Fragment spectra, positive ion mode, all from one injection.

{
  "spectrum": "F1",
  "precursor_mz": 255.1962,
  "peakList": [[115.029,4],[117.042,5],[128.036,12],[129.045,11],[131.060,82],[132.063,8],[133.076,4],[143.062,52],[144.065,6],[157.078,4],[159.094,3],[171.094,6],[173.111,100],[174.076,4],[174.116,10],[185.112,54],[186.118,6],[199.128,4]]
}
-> Not annotated. Observed at 3.1 min.

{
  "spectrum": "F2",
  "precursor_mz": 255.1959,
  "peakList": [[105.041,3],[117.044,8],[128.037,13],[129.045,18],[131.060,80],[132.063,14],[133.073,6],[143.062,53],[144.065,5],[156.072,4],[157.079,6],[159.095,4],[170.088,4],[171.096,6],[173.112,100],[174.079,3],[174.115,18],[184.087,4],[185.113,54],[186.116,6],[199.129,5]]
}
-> Unknown. Observed at 3.2 min.

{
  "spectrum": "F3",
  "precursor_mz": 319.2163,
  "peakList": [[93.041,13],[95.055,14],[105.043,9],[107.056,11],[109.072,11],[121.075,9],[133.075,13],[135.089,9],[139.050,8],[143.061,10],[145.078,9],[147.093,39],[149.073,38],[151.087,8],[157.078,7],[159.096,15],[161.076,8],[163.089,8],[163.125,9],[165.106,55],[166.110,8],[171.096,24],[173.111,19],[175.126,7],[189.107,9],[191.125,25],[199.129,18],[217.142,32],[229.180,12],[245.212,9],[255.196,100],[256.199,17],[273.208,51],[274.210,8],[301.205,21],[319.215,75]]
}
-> Neutral losses: H2O to 301.205. Observed at 2.0 min.

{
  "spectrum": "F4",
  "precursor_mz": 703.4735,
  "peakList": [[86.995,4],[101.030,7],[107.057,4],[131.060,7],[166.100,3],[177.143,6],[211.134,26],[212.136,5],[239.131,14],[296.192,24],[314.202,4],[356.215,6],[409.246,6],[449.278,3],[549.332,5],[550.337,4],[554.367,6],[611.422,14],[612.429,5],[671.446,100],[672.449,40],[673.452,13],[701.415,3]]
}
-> Neutral losses: CH4O to 671.446. Small ions: 131.060 C8H7N2+. Observed at 3.8 min.

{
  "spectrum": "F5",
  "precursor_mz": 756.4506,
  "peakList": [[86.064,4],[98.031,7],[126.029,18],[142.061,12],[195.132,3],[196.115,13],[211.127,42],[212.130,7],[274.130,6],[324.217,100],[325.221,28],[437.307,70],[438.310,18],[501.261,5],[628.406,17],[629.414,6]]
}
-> Formula candidates: C38H60FN9O4P+ (score 0.86, explains 93%). If right, neutral C38H59FN9O4P, [M+H]+. Small ions: 142.061 C5H8N3O2+. Observed at 2.4 min.

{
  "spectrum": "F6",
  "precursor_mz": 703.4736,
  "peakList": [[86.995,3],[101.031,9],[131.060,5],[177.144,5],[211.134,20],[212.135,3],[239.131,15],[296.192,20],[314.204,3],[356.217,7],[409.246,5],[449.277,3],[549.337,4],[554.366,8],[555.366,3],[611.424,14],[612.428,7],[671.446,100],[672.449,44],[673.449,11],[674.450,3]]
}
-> Neutral losses: CH4O to 671.446. Small ions: 131.060 C8H7N2+. Observed at 3.8 min.

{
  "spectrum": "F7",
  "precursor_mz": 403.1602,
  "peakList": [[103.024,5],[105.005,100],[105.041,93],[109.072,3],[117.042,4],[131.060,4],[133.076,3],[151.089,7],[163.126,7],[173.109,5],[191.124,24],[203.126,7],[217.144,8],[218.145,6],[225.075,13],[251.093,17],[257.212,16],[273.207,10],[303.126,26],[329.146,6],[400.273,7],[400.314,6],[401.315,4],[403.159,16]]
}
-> Formula candidates: C20H24FN4O2S+ (score 0.88, explains 64%). If right, neutral C20H23FN4O2S, [M+H]+. Assuming C20H24FN4O2S+: fragments: 303.126 C15H16FN4O2+, 251.093 C14H11N4O+, 225.075 C12H14FOS+, 191.124 C13H16F+, 173.109 C8H14FN2O+, 151.089 C5H12FN2O2+, 131.060 C8H7N2+. Observed at 3.6 min.

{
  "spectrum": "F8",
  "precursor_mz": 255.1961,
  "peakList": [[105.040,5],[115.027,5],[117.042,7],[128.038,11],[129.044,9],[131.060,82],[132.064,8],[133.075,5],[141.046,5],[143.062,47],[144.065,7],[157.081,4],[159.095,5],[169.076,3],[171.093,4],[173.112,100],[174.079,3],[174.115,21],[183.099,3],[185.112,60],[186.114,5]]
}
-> No annotation. Observed at 3.2 min.

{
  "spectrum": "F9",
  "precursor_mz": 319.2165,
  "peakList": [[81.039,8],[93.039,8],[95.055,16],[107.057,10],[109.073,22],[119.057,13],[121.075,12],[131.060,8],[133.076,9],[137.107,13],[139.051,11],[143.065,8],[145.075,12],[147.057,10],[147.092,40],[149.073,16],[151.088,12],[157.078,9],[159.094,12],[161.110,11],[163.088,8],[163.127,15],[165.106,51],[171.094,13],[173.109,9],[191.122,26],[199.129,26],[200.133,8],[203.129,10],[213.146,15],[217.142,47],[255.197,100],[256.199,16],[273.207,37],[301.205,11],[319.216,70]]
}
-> Neutral losses: H2O to 301.205. Small ions: 147.092 C9H11N2+, 137.107 C8H13N2+, 133.076 C8H9N2+, 131.060 C8H7N2+. Observed at 2.0 min.

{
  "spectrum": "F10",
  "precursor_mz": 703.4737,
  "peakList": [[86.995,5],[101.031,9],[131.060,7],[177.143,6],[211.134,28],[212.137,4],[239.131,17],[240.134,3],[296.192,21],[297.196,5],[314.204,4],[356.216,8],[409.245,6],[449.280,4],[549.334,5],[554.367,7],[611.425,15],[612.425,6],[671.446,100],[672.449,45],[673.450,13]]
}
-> Neutral losses: CH4O to 671.446. Small ions: 131.060 C8H7N2+. Observed at 3.7 min.

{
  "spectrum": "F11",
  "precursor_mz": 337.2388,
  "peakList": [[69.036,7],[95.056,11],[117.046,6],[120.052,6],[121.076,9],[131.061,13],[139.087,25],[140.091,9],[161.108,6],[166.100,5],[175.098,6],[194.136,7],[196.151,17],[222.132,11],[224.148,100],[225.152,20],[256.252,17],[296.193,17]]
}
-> Small ions: 131.061 C8H7N2+, 121.076 C7H9N2+. Observed at 3.7 min.

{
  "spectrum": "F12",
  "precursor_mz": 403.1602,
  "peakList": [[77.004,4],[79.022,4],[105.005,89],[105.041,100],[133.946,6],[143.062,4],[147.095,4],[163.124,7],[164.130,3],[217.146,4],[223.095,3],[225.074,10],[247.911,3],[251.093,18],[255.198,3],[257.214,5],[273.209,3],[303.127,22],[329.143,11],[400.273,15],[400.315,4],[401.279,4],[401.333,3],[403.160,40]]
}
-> Formula candidates: C20H24FN4O2S+ (score 0.89, explains 72%). If right, neutral C20H23FN4O2S, [M+H]+. Assuming C20H24FN4O2S+: peaks explained: 303.127 C15H19N4OS+, 225.074 C12H14FOS+, 163.124 C7H16FN2O+. Observed at 3.5 min.

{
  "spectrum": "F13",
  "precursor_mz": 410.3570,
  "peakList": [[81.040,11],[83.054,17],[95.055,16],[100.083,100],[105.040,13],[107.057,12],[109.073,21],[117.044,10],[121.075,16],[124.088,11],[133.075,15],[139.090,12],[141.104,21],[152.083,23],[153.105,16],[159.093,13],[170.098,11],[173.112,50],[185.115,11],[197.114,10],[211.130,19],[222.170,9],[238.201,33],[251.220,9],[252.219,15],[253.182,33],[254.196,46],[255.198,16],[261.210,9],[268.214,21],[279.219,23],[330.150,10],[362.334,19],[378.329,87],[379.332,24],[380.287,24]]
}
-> Neutral losses: CH4O to 378.329. Observed at 4.0 min.

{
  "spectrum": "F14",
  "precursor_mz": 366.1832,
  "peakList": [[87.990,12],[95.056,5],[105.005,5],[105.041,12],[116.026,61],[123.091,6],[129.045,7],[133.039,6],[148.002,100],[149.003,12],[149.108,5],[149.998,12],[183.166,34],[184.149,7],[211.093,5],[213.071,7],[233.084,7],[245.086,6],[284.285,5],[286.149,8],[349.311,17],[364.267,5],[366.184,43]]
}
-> Small ions: 149.108 C9H13N2+, 129.045 C8H5N2+. Observed at 0.8 min.

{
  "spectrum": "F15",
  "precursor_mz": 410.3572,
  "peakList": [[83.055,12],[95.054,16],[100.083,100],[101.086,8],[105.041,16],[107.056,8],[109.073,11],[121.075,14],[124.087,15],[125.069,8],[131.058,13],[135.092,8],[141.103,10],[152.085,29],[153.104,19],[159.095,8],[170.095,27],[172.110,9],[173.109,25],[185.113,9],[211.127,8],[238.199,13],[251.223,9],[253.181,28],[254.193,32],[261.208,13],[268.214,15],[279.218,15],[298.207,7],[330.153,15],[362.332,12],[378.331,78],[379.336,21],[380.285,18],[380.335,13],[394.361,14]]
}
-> Neutral losses: CH4O to 378.331. Small ions: 135.092 C8H11N2+, 124.087 C6H10N3+. Observed at 4.0 min.

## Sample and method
Source: Moorena bouillonii
MS platform: impact HD
This injection: latitude and longitude as deposited: 13.44 N, 144.64 E; material: cyanobacterial biomass; shrimp association: nonshrimp; extract: dichloromethane-methanol (2:1); setting: Guam
Study: Moorena bouillonii extracts
